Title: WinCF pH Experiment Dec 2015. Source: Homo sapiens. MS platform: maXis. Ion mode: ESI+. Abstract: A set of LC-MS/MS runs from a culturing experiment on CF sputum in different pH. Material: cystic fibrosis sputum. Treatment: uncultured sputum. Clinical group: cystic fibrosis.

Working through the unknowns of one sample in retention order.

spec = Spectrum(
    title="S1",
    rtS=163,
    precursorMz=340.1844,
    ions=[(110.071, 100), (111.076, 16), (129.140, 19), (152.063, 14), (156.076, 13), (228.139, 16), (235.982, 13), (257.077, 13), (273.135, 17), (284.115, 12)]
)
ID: Tentative composition C16H26N3O5+.

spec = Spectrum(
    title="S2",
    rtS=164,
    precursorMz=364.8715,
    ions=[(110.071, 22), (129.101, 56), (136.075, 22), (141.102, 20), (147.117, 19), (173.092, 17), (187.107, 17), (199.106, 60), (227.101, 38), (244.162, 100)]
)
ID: By mass alone: 147.117 C11H15+, 141.102 C7H13N2O+.

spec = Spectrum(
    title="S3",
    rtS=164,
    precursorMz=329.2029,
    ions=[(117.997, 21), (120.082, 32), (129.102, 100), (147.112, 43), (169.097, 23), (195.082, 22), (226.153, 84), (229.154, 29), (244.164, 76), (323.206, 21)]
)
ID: By mass alone: 147.112 C6H15N2O2+, 129.102 C6H13N2O+.

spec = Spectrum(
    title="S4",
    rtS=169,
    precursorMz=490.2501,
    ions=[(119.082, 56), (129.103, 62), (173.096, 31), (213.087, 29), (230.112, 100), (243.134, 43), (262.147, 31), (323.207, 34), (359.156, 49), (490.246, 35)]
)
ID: By mass alone: 129.103 C6H13N2O+.

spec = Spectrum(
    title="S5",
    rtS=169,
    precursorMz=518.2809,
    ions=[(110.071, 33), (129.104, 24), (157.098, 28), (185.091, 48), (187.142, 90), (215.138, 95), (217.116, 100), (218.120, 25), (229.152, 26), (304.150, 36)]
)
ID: No annotation.

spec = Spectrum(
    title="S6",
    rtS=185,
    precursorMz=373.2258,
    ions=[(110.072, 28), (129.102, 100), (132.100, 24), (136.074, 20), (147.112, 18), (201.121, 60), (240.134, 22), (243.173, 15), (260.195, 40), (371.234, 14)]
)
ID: By mass alone: 147.112 C6H15N2O2+.

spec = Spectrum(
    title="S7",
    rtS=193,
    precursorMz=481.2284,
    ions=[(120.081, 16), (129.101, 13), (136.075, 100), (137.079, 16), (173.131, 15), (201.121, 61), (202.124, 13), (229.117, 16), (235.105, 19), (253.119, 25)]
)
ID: By mass alone: 120.081 C8H10N+.

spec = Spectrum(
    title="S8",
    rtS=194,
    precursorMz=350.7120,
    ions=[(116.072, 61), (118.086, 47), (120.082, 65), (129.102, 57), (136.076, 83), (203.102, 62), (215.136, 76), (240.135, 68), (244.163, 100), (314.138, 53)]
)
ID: By mass alone: 136.076 C8H10NO+, 118.086 C5H12NO2+.

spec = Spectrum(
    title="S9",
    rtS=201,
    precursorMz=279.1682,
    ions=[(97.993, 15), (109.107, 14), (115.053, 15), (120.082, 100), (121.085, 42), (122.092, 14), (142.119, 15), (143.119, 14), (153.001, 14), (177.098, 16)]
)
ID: C15H23N2O3+; most likely C15H22N2O3 as [M+H]+. No structure assigned. Much of the strong signal is not assigned to this ion.

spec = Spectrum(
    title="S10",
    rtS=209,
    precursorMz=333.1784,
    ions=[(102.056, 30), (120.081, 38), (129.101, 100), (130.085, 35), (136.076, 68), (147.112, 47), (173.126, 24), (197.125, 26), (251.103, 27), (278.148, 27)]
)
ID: Tentative composition C18H25N2O4+. (p = 0.60).
Peak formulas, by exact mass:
278.148: C16H22O4+•
251.103: C12H15N2O4+ (C6H10 lost)
147.112: C6H15N2O2+ (C12H10O2 lost)
136.076: C8H10NO+ (C10H15NO3 lost)
130.085: C6H12NO2+
129.101: C6H13N2O+
120.081: C8H10N+

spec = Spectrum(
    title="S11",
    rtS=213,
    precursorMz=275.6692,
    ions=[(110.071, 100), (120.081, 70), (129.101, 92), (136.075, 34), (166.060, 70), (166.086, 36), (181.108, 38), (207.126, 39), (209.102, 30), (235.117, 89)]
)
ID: Not annotated.

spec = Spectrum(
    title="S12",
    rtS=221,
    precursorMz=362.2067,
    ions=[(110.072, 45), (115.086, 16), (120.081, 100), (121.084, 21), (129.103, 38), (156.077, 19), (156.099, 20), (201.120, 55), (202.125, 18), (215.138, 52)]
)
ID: Tentative composition C19H28N3O4+. The call may need more than this one scan. (p = 0.50).
Peak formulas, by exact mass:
215.138: C10H19N2O3+ (C9H9NO lost)
156.077: C6H10N3O2+
120.081: C8H10N+
115.086: C5H11N2O+
Structure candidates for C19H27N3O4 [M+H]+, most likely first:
Phe-Pro-Val, CC(C)C(NC(=O)C1CCCN1C(=O)C(N)Cc1ccccc1)C(=O)O, p=0.27
something else, p=0.73

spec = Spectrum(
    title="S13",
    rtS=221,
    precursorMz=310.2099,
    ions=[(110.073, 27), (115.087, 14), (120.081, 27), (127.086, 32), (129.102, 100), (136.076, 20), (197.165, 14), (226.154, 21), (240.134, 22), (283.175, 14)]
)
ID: Tentative composition C16H28N3O3+. The call may need more than this one scan. (p = 0.66).
Peak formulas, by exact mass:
240.134: C11H18N3O3+ (C5H10 lost)
226.154: C11H20N3O2+ (C5H8O lost)
197.165: C11H21N2O+ (C5H7NO2 lost)
136.076: C8H10NO+ (C8H18N2O2 lost)
129.102: C6H13N2O+ (C10H15NO2 lost)
127.086: C6H11N2O+ (C10H17NO2 lost)
120.081: C8H10N+ (C8H18N2O3 lost)
115.087: C5H11N2O+ (C11H17NO2 lost)

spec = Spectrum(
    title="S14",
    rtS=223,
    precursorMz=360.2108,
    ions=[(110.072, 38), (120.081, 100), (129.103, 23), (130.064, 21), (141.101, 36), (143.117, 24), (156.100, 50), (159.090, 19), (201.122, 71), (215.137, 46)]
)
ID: Tentative composition C16H30N3O6+. (p = 0.60).
Peak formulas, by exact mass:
215.137: C10H19N2O3+ (C6H11NO3 lost)
201.122: C9H17N2O3+ (C7H13NO3 lost)
143.117: C7H15N2O+
141.101: C7H13N2O+
130.064: C9H8N+
129.103: C6H13N2O+
120.081: C8H10N+

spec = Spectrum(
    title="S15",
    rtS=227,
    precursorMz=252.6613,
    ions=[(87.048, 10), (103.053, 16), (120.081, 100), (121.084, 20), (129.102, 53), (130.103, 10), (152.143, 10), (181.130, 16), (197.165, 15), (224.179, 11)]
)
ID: Unassigned.

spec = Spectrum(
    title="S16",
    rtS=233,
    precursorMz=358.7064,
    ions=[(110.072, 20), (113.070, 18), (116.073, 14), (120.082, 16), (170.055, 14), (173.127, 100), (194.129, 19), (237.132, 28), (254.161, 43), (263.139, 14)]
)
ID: By mass alone: 113.070 C5H9N2O+.

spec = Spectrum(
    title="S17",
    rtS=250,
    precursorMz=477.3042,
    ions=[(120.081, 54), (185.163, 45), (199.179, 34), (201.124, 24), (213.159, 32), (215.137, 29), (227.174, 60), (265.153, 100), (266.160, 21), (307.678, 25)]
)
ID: Tentative composition C25H41N4O5+. (p = 0.63).
Peak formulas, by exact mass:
265.153: C14H21N2O3+
227.174: C12H23N2O2+
215.137: C10H19N2O3+
213.159: C11H21N2O2+
201.124: C9H17N2O3+
199.179: C11H23N2O+
185.163: C10H21N2O+
120.081: C8H10N+

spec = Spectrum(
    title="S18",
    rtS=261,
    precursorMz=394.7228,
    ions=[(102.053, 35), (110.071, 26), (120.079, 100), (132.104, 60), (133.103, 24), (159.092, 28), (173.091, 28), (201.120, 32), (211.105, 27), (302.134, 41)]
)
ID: Not annotated.

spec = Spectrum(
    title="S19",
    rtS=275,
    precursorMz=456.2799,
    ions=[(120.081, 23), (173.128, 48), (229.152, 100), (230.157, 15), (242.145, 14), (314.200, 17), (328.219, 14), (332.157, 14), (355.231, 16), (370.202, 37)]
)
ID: By mass alone: 120.081 C8H10N+.

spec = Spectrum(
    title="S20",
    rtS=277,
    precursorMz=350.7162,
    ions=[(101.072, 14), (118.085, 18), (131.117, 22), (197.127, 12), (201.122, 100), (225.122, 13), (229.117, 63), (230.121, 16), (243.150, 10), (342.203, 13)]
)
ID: By mass alone: 118.085 C5H12NO2+.

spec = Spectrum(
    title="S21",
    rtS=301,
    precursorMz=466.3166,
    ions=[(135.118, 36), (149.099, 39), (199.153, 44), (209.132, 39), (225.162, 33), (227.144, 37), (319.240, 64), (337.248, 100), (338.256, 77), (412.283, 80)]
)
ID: Tentative composition C26H44NO6+.

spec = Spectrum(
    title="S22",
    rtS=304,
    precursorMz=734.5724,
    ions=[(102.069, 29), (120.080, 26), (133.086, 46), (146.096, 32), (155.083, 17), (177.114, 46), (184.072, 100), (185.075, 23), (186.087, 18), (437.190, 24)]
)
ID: By mass alone: 146.096 C10H12N+, 120.080 C8H10N+.

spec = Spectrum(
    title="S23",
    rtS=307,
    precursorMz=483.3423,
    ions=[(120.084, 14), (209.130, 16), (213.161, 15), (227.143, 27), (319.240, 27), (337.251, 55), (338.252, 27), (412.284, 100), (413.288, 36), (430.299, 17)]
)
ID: [M+NH4]+ of C26H43NO6; best candidate, uncertain: glycocholic acid, CC(CCC(=O)NCC(=O)O)C1CCC2C3C(O)CC4CC(O)CCC4(C)C3CC(O)C12C. (p = 0.64).
Peak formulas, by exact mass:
412.284: C26H38NO3+ (H9NO3 lost)
337.251: C24H33O+ (C2H14N2O5 lost)
319.240: C24H31+ (C2H16N2O6 lost)
227.143: C16H19O+
Structure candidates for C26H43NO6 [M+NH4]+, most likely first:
glycocholic acid, CC(CCC(=O)NCC(=O)O)C1CCC2C3C(O)CC4CC(O)CCC4(C)C3CC(O)C12C, p=0.64
CC(CCC(=O)NCC(=O)O)C1CCC2C3(O)CCC4CC(O)CCC4(C)C3CC(O)C12C, p=0.04
glycohyocholic acid, CC(CCC(=O)NCC(=O)O)C1CCC2C3C(O)C(O)C4CC(O)CCC4(C)C3CCC12C, p=0.03
something else, p=0.29

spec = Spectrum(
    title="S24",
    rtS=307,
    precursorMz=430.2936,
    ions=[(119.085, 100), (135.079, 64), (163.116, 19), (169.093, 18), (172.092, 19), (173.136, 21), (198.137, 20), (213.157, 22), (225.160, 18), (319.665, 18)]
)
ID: Tentative composition C26H40NO4+. Much of the strong signal is not assigned to this ion.

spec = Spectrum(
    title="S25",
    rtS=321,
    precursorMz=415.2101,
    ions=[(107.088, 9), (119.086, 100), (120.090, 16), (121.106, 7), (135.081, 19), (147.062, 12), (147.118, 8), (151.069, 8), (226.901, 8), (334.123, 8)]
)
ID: C24H31O6+; most likely C24H30O6 as [M+H]+. No structure assigned.

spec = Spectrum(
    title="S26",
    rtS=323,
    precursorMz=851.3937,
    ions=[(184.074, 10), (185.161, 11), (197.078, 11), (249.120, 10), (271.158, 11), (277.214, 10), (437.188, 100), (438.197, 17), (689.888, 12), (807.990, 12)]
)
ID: C48H60NaO12+; most likely C24H30O6 as [2M+Na]+. No structure assigned. Another ion of the same compound would help confirm this. (p = 0.71).
Peak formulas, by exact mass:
197.078: C8H14NaO4+

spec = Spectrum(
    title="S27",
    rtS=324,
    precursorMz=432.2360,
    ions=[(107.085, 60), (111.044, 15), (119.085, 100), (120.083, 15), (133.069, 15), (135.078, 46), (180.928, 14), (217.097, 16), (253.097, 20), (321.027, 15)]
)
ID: The ion is C24H34NO6+. Much of the strong signal is not assigned to this ion.

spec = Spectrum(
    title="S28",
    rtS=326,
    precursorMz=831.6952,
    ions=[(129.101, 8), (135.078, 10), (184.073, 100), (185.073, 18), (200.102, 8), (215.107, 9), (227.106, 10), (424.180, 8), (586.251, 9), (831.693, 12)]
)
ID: Tentatively the lipid SM 42:0;O4 (C47H97N2O8P, [M+H-H2O]+). This scan alone may not settle the call. (p = 0.58).
Peak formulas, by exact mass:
831.693: C47H96N2O7P+ precursor
227.106: C15H15O2+
215.107: C14H15O2+
129.101: C6H13N2O+

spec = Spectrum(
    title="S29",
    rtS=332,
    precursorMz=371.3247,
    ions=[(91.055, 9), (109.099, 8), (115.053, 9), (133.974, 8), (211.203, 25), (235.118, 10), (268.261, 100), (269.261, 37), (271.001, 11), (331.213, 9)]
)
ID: Tentative composition C21H43N2O3+. (p = 0.78).
Peak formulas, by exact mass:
268.261: C17H34NO+ (C4H9NO2 lost)
115.053: C9H7+
91.055: C7H7+

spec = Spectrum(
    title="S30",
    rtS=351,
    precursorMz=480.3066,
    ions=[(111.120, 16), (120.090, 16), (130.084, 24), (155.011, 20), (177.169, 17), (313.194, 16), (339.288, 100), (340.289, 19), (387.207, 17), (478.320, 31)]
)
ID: Tentative composition C23H47NO7P+. Much of the strong signal is not assigned to this ion.
